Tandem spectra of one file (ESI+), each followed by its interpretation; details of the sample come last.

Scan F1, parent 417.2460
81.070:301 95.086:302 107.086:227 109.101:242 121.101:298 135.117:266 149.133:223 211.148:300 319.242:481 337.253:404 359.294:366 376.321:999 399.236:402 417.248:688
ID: Best ion formula, uncertain: C25H37O3S+. Another ion of the same compound would help confirm this. Confidence 0.68. It comes off at 282 s.
Annotated peaks: 417.248 C25H37O3S+ (precursor); 399.236 C25H35O2S+ loss of H2O; 337.253 C24H33O+ loss of CH4O2S; 319.242 C24H31+ loss of CH6O3S; 211.148 C16H19+; 149.133 C11H17+; 109.101 C8H13+; 107.086 C8H11+; 95.086 C7H11+; 81.070 C6H9+

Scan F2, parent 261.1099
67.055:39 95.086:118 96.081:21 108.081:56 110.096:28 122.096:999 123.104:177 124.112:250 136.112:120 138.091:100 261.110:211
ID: Best ion formula, uncertain: C13H18NaO4+. This scan alone may not settle the call. Some main peaks are unassigned, so the spectrum may be mixed. It comes off at 263 s.

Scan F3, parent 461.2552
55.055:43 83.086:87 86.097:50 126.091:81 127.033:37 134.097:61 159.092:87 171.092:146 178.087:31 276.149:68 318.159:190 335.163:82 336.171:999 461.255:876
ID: Likely formula C27H32N4O3 ([M+H]+, ion C27H33N4O3+). Confidence 0.78. It comes off at 243 s.
Annotated peaks: 461.255 C27H33N4O3+ (precursor); 336.171 C20H22N3O2+; 318.159 C20H20N3O+; 276.149 C18H18N3+; 171.092 C11H11N2+; 159.092 C10H11N2+; 134.097 C9H12N+; 126.091 C7H12NO+; 86.097 C5H12N+; 83.086 C6H11+; 55.055 C4H7+

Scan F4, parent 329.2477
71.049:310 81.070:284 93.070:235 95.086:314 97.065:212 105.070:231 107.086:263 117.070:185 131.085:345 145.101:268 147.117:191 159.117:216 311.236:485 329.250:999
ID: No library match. No confident formula. Mass differences fit H2O to 311.236. By mass alone: 159.117 C12H15+, 145.101 C11H13+, 131.085 C10H11+, 117.070 C9H9+, 107.086 C8H11+, 105.070 C8H9+, 97.065 C6H9O+, 95.086 C7H11+, 93.070 C7H9+, 81.070 C6H9+, 71.049 C4H7O+. It comes off at 280 s.

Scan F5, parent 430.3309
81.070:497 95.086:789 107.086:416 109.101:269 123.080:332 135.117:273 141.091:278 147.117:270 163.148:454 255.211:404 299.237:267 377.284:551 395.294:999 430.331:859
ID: Best ion formula, uncertain: C27H44NO3+. This scan alone may not settle the call. Confidence 0.87. It comes off at 277 s.
Annotated peaks: 430.331 C27H44NO3+ (precursor); 395.294 C27H39O2+ loss of H2O + NH3; 377.284 C27H37O+ loss of 2 H2O + NH3; 299.237 C21H31O+; 255.211 C19H27+; 163.148 C12H19+; 141.091 C8H13O2+; 123.080 C8H11O+; 109.101 C8H13+; 107.086 C8H11+; 95.086 C7H11+; 81.070 C6H9+

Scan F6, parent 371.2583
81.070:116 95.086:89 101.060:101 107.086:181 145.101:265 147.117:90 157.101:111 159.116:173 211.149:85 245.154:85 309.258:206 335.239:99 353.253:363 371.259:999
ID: Likely formula C24H38O5 ([M+H-2H2O]+, ion C24H35O3+). Class: Steroids and steroid derivatives. Confidence 0.75. It comes off at 255 s.
Annotated peaks: 371.259 C24H35O3+ (precursor); 309.258 C23H33+ loss of CH2O3; 245.154 C16H21O2+; 211.149 C16H19+; 159.116 C12H15+; 157.101 C12H13+; 145.101 C11H13+; 107.086 C8H11+; 101.060 C5H9O2+; 95.086 C7H11+; 81.070 C6H9+
Ranked candidates for C24H38O5 [M+H-2H2O]+: CC(CCC(=O)O)C1CCC2C3C(=CC(O)C12C)C1(C)CCC(O)CC1CC3O, p=0.12; CC(CCC(=O)O)C1CCC2C3C(=O)C(O)C4CC(O)CCC4(C)C3CCC12C, p=0.10; CC(CCC(=O)O)C1CCC2C3C(O)C=C4CC(O)CCC4(C)C3C(O)CC12C, p=0.03; something else, p=0.75

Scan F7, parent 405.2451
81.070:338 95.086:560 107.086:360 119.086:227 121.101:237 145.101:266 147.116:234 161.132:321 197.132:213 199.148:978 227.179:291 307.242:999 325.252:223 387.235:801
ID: Likely formula C21H34F2O5 ([M+H]+, ion C21H35F2O5+). This scan alone may not settle the call. Confidence 0.71. It comes off at 269 s.
Annotated peaks: 387.235 C21H33F2O4+ loss of H2O; 307.242 C20H32FO+ loss of CH3FO4; 199.148 C15H19+; 197.132 C15H17+; 161.132 C12H17+; 145.101 C11H13+; 119.086 C9H11+; 107.086 C8H11+; 95.086 C7H11+; 81.070 C6H9+
Ranked candidates for C21H34F2O5 [M+H]+: cobiprostone, CCC(C)CC(F)(F)C1(O)CCC2C(CC(=O)C2CCCCCCC(=O)O)O1, p=0.29; something else, p=0.71

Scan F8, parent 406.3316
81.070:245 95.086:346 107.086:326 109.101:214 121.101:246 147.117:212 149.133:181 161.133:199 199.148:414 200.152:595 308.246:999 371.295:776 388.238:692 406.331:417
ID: The ion is C25H44NO3+. Confidence 0.96. It comes off at 264 s.
Annotated peaks: 406.331 C25H44NO3+ (precursor); 371.295 C25H39O2+ loss of H2O + NH3; 199.148 C15H19+; 161.133 C12H17+; 149.133 C11H17+; 109.101 C8H13+; 107.086 C8H11+; 95.086 C7H11+; 81.070 C6H9+

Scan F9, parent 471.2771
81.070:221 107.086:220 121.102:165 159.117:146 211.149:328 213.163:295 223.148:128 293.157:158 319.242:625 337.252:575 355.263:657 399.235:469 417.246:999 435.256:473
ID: Likely formula C25H42O6S ([M+H]+, ion C25H43O6S+). Confidence 0.71. It comes off at 281 s.
Annotated peaks: 435.256 C25H39O4S+ loss of 2 H2O; 417.246 C25H37O3S+ loss of 3 H2O; 399.235 C25H35O2S+ loss of H8O4; 355.263 C24H35O2+; 337.252 C24H33O+; 319.242 C24H31+; 293.157 C17H25O2S+; 223.148 C17H19+; 213.163 C16H21+; 211.149 C16H19+; 159.117 C12H15+; 107.086 C8H11+; 81.070 C6H9+
Ranked candidates for C25H42O6S [M+H]+: CC(CCC(=O)O)C1CCC2C3C(O)CC4CC(S(C)(=O)=O)CCC4(C)C3CC(O)C12C (in silico), p=0.12; CC(CCC(=O)O)C1CCC2C3C(O)CC4CC(O)CC(S(C)(=O)=O)C4(C)C3CCC12C, p=0.03; something else, p=0.85

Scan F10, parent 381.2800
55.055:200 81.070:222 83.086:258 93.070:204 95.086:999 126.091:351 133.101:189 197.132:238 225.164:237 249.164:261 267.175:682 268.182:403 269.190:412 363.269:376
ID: Best ion formula, uncertain: C26H37O2+. This scan alone may not settle the call. Confidence 0.88. It comes off at 270 s.
Annotated peaks: 363.269 C26H35O+ loss of H2O; 269.190 C19H25O+; 268.182 C19H24O+•; 267.175 C19H23O+; 249.164 C19H21+; 225.164 C17H21+; 197.132 C15H17+; 95.086 C7H11+; 93.070 C7H9+; 83.086 C6H11+; 81.070 C6H9+; 55.055 C4H7+

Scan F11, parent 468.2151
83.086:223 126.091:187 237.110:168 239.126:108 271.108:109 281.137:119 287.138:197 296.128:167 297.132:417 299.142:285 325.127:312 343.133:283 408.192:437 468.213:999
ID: Best ion formula, uncertain: C25H30N3O6+. This scan alone may not settle the call. Confidence 0.72. It comes off at 266 s.
Annotated peaks: 468.213 C25H30N3O6+ (precursor); 408.192 C23H26N3O4+ loss of C2H4O2; 343.133 C23H19O3+; 325.127 C14H19N3O6+•; 299.142 C20H17N3+•; 297.132 C13H19N3O5+•; 296.128 C18H18NO3+; 287.138 C16H19N2O3+; 281.137 C13H19N3O4+•; 271.108 C15H15N2O3+; 239.126 C11H17N3O3+•; 126.091 C7H12NO+; 83.086 C6H11+

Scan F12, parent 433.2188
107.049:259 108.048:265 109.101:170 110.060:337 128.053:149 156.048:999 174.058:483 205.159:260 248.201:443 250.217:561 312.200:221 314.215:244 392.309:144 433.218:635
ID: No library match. Candidate ion formulas, none certain: C20H37N2O4S2+ 0.60. Top candidate: [M+H]+ of C20H36N2O4S2. Under C20H37N2O4S2+: assigned ions: 314.215 C17H32NO2S+, 312.200 C17H30NO2S+, 250.217 C16H28NO+, 248.201 C16H26NO+, 205.159 C14H21O+, 174.058 C7H12NO2S+, 156.048 C7H10NOS+, 128.053 C6H10NS+, 110.060 C6H8NO+, 109.101 C8H13+, 108.048 C3H10NOS+, 107.049 C7H7O+. It comes off at 257 s.

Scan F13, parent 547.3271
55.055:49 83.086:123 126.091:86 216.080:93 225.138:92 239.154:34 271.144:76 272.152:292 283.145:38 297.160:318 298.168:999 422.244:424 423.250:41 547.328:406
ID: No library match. No confident formula. By mass alone: 126.091 C7H12NO+, 83.086 C6H11+. It comes off at 249 s.

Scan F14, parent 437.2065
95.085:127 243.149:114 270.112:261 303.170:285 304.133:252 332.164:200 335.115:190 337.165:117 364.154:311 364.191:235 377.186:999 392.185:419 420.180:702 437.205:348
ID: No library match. Candidate ion formulas, none certain: C25H29N2O5+ 0.77. Under C25H29N2O5+: fragments: 420.180 C25H26NO5+, 392.185 C24H26NO4+, 377.186 C23H25N2O3+, 364.191 C23H26NO3+, 364.154 C22H22NO4+, 332.164 C22H22NO2+, 304.133 C20H18NO2+, 303.170 C17H23N2O3+, 270.112 C16H16NO3+, 243.149 C15H19N2O+, 95.085 C7H11+. Mass differences fit NH3 to 420.180, CH3NO to 392.185, C2H4O2 to 377.186. It comes off at 275 s.

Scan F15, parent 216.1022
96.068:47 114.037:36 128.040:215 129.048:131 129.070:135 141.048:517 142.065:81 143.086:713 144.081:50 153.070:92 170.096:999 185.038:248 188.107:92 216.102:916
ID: Likely formula C13H13NO2 ([M+H]+, ion C13H14NO2+). Confidence 0.82. It comes off at 262 s.
Annotated peaks: 216.102 C13H14NO2+ (precursor); 188.107 C12H14NO+ loss of CO; 170.096 C12H12N+ loss of CH2O2; 153.070 C12H9+ loss of CH5NO2; 144.081 C10H10N+ loss of C3H4O2; 143.086 C11H11+ loss of C2H3NO2; 142.065 C10H8N+ loss of C3H6O2; 129.070 C10H9+ loss of C3H5NO2

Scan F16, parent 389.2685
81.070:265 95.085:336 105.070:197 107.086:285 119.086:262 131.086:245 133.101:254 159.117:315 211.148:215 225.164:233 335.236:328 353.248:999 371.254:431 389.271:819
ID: [M+H-2H2O]+ of C24H40O6; probably CC(CCC(=O)O)C1CCC2C3C(O)C(O)C4CC(O)CCC4(C)C3CC(O)C12C or a near isomer. Confidence 0.81. It comes off at 241 s.
Annotated peaks: 389.271 C24H37O4+ (precursor); 353.248 C24H33O2+ loss of 2 H2O; 335.236 C24H31O+ loss of 3 H2O; 225.164 C17H21+; 211.148 C16H19+; 159.117 C12H15+; 131.086 C10H11+; 119.086 C9H11+; 107.086 C8H11+; 105.070 C8H9+; 95.085 C7H11+; 81.070 C6H9+
Ranked candidates: 3beta,7alpha,12alpha-Trihydroxychol-5-en-24-oic Acid, CC(CCC(=O)O)C1CCC2C3C(O)C=C4CC(O)CCC4(C)C3CC(O)C12C as [M+H-H2O]+, p=0.11; CC(CCC(=O)O)C1CCC2C3C(O)C(O)C4CC(O)CCC4(C)C3CC(O)C12C as [M+H-2H2O]+, p=0.05; CC(CCC(=O)O)C1CCC2C3C(=O)C(O)C4CC(O)CCC4(C)C3CCC12C as [M+H-H2O]+, p=0.04; something else, p=0.80

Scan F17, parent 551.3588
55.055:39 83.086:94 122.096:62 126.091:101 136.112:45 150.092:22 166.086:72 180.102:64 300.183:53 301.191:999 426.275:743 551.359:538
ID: Best ion formula, uncertain: C32H47N4O4+. Confidence 0.50. It comes off at 264 s.
Annotated peaks: 551.359 C32H47N4O4+ (precursor); 426.275 C25H36N3O3+; 301.191 C18H25N2O2+; 180.102 C10H14NO2+; 166.086 C9H12NO2+; 136.112 C9H14N+; 126.091 C7H12NO+; 122.096 C8H12N+; 83.086 C6H11+

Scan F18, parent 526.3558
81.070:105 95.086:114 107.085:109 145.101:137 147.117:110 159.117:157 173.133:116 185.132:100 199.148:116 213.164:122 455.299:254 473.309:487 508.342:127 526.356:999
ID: Best ion formula, uncertain: C29H52NO5S+. Confidence 0.89. It comes off at 278 s.
Annotated peaks: 526.356 C29H52NO5S+ (precursor); 473.309 C29H45O3S+ loss of 2 H2O + NH3; 455.299 C29H43O2S+ loss of H9NO3; 213.164 C16H21+; 199.148 C15H19+; 185.132 C14H17+; 173.133 C13H17+; 159.117 C12H15+; 145.101 C11H13+; 107.085 C8H11+; 95.086 C7H11+; 81.070 C6H9+

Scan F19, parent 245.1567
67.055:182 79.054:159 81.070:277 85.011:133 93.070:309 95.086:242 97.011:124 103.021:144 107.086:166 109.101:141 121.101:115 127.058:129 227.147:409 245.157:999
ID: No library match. Candidate ion formulas, none certain: C13H25O2S+ 0.89. Under C13H25O2S+: peaks explained: 227.147 C13H23OS+, 127.058 C7H11S+, 109.101 C8H13+, 107.086 C8H11+, 103.021 C4H7OS+, 97.011 C5H5S+, 95.086 C7H11+, 93.070 C7H9+, 85.011 C4H5S+, 81.070 C6H9+, 79.054 C6H7+, 67.055 C5H7+. Mass differences fit H2O to 227.147. It comes off at 249 s.

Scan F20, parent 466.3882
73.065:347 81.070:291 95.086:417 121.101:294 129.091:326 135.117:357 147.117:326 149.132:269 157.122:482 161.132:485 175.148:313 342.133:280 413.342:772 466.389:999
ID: Likely formula C28H48O4 ([M+NH4]+, ion C28H52NO4+). Class: Steroids and steroid derivatives. Confidence 0.84. It comes off at 244 s.
Annotated peaks: 466.389 C28H52NO4+ (precursor); 413.342 C28H45O2+ loss of 2 H2O + NH3; 175.148 C13H19+; 161.132 C12H17+; 157.122 C9H17O2+; 149.132 C11H17+; 129.091 C7H13O2+; 95.086 C7H11+; 81.070 C6H9+; 73.065 C4H9O+
Ranked candidates for C28H48O4 [M+NH4]+: CC(CCCCCCC(=O)O)C1CCC2C3CCC4CC(O)CCC4(C)C3CC(O)C12C, p=0.10; something else, p=0.90

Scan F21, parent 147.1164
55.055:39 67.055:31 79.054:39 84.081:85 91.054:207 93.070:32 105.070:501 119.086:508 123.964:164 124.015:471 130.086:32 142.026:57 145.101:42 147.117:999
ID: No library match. No confident formula. Mass differences fit C2H4 to 119.086, C3H6 to 105.070, C4H8 to 91.054. By mass alone: 145.101 C11H13+, 119.086 C9H11+, 105.070 C8H9+, 93.070 C7H9+, 91.054 C7H7+, 79.054 C6H7+, 67.055 C5H7+, 55.055 C4H7+. Possible markers: 91.054 (benzyl or tropylium). It comes off at 276 s.

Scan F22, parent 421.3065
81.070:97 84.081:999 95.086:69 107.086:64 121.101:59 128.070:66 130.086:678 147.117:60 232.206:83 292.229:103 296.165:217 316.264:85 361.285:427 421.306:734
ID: Best ion formula, uncertain: C24H41N2O4+. Confidence 0.77. It comes off at 271 s.
Annotated peaks: 421.306 C24H41N2O4+ (precursor); 361.285 C22H37N2O2+ loss of C2H4O2; 316.264 C21H34NO+; 232.206 C16H26N+; 130.086 C6H12NO2+; 128.070 C6H10NO2+; 107.086 C8H11+; 95.086 C7H11+; 84.081 C5H10N+; 81.070 C6H9+

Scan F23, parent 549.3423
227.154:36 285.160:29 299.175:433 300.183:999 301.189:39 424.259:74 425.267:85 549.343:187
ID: The ion is C32H45N4O4+. Class: Tetrapyrroles and derivatives. This scan alone may not settle the call. Confidence 0.90. It comes off at 259 s.
Annotated peaks: 549.343 C32H45N4O4+ (precursor); 424.259 C25H34N3O3+; 300.183 C18H24N2O2+•; 299.175 C18H23N2O2+

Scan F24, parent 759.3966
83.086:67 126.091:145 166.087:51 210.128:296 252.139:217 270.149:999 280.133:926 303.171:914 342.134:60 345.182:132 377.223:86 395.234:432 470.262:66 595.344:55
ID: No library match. No confident formula. By mass alone: 126.091 C7H12NO+, 83.086 C6H11+. It comes off at 272 s.

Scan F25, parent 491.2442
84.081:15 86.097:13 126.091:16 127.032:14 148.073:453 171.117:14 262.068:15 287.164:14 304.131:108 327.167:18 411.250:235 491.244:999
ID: Likely formula C25H40O6S ([M+Na]+, ion C25H40NaO6S+). Another ion of the same compound would help confirm this. Confidence 0.90. It comes off at 268 s.
Annotated peaks: 491.244 C25H40NaO6S+ (precursor); 411.250 C24H36NaO4+ loss of CH4O2S

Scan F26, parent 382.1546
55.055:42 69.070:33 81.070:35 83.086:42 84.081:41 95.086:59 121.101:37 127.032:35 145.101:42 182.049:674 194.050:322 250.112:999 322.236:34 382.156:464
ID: Likely CSc1nc(NCC=C(C)C)c2ncn(C3OC(CO)C(O)C3O)c2n1 (C16H23N5O4S, [M+H]+). Class: Purine nucleosides. Confidence 0.73. It comes off at 258 s.
Annotated peaks: 382.156 C16H24N5O4S+ (precursor); 250.112 C11H16N5S+; 194.050 C7H8N5S+; 182.049 C6H8N5S+; 145.101 C11H13+; 95.086 C7H11+; 84.081 C5H10N+; 83.086 C6H11+; 55.055 C4H7+
Ranked candidates for C16H23N5O4S [M+H]+: CSc1nc(NCC=C(C)C)c2ncn(C3OC(CO)C(O)C3O)c2n1, p=0.73; something else, p=0.27

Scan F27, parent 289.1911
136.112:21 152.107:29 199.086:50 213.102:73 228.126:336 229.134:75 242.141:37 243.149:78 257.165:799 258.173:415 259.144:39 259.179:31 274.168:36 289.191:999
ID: Best ion formula, uncertain: C17H25N2O2+. Confidence 0.79. It comes off at 283 s.
Annotated peaks: 289.191 C17H25N2O2+ (precursor); 259.144 C15H19N2O2+ loss of C2H6; 258.173 C16H22N2O+•; 257.165 C16H21N2O+ loss of CH4O; 243.149 C15H19N2O+ loss of C2H6O; 229.134 C14H17N2O+ loss of C3H8O; 228.126 C14H16N2O+•

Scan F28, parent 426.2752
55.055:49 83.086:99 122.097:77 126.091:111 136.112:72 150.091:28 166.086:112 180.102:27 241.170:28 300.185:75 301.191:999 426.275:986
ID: Best ion formula, uncertain: C25H36N3O3+. Confidence 0.69. It comes off at 252 s.
Annotated peaks: 426.275 C25H36N3O3+ (precursor); 301.191 C18H25N2O2+; 166.086 C9H12NO2+; 136.112 C9H14N+; 126.091 C7H12NO+; 122.097 C8H12N+; 83.086 C6H11+; 55.055 C4H7+

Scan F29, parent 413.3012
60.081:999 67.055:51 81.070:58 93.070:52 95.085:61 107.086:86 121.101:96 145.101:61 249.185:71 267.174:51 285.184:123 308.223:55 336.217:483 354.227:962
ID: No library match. Candidate ion formulas, none certain: C22H41N2O5+ 0.77. Top candidate: [M+H]+ of C22H40N2O5. Under C22H41N2O5+: fragments: 354.227 C19H32NO5+, 336.217 C19H30NO4+, 285.184 C19H25O2+, 267.174 C19H23O+, 249.185 C16H25O2+, 145.101 C11H13+, 107.086 C8H11+, 95.085 C7H11+, 93.070 C7H9+, 81.070 C6H9+, 67.055 C5H7+, 60.081 C3H10N+. Mass differences fit C3H9N to 354.227. It comes off at 266 s.

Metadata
Source given for the study: environmental samples
Acquired on: Q Exactive
Run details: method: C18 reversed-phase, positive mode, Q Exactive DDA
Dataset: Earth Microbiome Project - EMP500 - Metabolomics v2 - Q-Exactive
